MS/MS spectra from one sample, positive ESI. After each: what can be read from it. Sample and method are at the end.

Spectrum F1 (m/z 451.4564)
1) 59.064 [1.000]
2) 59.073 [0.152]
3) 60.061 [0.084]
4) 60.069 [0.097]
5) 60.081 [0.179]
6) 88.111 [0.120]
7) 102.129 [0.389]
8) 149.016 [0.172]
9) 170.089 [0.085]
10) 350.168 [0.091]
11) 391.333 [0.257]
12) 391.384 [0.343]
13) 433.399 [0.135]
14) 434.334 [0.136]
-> Fragments with one fitting formula: 102.129 C6H16N+, 88.111 C5H14N+, 60.081 C3H10N+. It comes off at 285 s.

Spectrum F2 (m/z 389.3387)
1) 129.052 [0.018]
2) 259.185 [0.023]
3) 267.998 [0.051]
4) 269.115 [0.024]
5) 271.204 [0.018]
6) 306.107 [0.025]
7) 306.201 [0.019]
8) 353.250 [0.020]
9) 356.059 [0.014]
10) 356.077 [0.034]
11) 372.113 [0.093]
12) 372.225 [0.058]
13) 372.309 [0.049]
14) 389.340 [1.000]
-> The ion is C24H46NaO2+. Another ion of the same compound would help confirm this. It comes off at 292 s.

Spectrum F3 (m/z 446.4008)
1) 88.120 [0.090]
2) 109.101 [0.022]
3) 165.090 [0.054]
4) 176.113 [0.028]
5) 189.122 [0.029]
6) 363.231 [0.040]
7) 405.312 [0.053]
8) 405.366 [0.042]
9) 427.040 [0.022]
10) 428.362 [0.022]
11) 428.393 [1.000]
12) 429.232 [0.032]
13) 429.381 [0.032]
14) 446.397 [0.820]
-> Ion formula probably C29H52NO2+. (p = 0.76). It comes off at 303 s.

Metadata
Source: Mus musculus
Material: plasma
Genotype: db/m
Enos background: +/+
Health: control
Data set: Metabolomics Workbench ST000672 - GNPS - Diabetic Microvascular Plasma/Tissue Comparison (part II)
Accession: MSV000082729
